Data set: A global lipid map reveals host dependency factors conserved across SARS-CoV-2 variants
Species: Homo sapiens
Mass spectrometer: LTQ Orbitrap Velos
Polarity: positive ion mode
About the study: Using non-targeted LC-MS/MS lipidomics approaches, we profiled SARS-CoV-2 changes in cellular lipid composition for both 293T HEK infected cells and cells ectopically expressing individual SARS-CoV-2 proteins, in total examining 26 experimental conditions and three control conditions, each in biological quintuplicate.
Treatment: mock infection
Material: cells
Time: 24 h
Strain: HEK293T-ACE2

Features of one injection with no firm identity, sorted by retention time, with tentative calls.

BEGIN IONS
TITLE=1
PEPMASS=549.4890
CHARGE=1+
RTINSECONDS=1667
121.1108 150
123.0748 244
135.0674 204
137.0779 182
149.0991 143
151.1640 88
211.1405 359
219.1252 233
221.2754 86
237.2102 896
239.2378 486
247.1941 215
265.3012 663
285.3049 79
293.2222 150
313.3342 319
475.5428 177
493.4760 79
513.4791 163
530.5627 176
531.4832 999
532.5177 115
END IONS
Composition C35H65O4+; not identified further. This scan alone may not settle the call. Much of the strong signal is not assigned to this ion.

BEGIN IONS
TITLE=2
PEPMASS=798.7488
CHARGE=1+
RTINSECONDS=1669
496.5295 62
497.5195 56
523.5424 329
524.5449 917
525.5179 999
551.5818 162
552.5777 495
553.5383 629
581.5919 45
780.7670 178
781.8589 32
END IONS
Best ion formula, uncertain: C49H98NO6+. The selected precursor is its M+2 isotope peak.

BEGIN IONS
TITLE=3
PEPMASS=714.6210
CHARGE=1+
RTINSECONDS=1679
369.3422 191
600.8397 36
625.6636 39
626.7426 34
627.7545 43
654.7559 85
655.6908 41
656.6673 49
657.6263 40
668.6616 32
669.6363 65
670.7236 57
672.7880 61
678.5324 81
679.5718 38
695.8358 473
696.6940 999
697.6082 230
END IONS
Best ion formula, uncertain: C49H80NO2+. This scan alone may not settle the call.

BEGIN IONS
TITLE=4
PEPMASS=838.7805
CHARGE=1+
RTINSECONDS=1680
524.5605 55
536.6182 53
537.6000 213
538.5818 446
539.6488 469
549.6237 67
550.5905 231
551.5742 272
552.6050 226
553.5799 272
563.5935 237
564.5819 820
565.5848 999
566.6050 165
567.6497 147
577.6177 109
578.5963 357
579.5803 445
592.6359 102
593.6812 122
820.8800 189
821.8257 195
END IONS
Best ion formula, uncertain: C52H102NO6+. The selected precursor is its M+2 isotope peak.

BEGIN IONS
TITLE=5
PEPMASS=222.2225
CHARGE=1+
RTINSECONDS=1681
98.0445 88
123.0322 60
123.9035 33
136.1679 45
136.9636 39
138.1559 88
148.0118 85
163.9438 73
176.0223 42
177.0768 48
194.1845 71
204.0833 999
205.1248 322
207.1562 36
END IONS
Best ion formula, uncertain: C15H28N+. Another ion of the same compound would help confirm this. Much of the strong signal is not assigned to this ion.

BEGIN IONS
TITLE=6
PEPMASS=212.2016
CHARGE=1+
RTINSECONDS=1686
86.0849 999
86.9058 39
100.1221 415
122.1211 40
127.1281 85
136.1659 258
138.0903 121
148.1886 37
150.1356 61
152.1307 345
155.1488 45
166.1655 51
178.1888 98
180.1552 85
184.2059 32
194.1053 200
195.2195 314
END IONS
Best ion formula, uncertain: C13H26NO+. Much of the strong signal is not assigned to this ion.

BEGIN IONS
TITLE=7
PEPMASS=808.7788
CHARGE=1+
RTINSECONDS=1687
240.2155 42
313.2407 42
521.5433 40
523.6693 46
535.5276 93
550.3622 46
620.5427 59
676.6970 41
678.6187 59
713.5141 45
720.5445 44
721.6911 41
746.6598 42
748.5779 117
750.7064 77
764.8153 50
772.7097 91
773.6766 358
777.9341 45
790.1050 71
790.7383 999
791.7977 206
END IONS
Best ion formula, uncertain: C51H102NO5+. This scan alone may not settle the call.

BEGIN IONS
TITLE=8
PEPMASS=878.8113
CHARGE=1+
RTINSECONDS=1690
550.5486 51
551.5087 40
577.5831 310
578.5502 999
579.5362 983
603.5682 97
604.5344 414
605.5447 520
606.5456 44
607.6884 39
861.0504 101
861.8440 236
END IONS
Best ion formula, uncertain: C55H106NO6+. The selected precursor is its M+2 isotope peak. Confidence 0.59.

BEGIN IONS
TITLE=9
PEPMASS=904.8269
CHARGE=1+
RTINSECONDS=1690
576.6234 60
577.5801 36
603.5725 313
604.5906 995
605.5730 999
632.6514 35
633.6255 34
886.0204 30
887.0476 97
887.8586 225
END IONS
Composition C57H108NO6+; not identified further. The selected precursor is its M+2 isotope peak.

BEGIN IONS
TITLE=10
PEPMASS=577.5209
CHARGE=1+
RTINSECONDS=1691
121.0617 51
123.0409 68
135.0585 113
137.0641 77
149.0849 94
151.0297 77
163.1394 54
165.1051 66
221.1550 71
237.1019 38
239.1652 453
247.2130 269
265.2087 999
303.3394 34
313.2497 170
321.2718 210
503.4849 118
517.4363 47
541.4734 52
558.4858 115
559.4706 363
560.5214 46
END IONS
Best ion formula, uncertain: C37H69O4+. This scan alone may not settle the call. Much of the strong signal is not assigned to this ion.

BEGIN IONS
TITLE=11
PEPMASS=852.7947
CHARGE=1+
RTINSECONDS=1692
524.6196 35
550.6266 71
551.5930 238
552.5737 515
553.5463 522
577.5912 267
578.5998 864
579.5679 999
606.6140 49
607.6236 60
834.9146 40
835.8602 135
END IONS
Best ion formula, uncertain: C53H104NO6+. The selected precursor is its M+2 isotope peak. Confidence 0.63.

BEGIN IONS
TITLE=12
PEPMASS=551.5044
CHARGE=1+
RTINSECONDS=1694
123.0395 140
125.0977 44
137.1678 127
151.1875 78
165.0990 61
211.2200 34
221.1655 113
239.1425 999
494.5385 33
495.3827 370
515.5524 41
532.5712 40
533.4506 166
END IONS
Composition C35H67O4+; not identified further. This scan alone may not settle the call.

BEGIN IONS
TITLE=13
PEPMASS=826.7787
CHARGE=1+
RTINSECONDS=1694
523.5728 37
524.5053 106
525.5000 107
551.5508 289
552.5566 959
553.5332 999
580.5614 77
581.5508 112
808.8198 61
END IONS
Best ion formula, uncertain: C51H102NO6+. The selected precursor is its M+2 isotope peak.

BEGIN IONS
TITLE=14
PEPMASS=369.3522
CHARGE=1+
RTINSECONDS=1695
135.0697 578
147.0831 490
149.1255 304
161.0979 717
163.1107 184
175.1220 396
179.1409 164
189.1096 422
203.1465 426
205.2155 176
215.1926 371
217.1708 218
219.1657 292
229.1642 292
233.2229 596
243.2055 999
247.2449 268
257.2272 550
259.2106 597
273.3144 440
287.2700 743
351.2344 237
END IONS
Composition C27H45+; not identified further. This scan alone may not settle the call. Much of the strong signal is not assigned to this ion.

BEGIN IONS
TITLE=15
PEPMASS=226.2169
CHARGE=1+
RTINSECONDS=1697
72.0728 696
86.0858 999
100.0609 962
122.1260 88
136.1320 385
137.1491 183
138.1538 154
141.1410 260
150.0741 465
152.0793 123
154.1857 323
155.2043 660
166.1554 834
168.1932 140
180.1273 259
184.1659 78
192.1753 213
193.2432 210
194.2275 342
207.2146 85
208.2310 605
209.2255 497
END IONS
Best ion formula, uncertain: C14H28NO+. This scan alone may not settle the call. Much of the strong signal is not assigned to this ion.
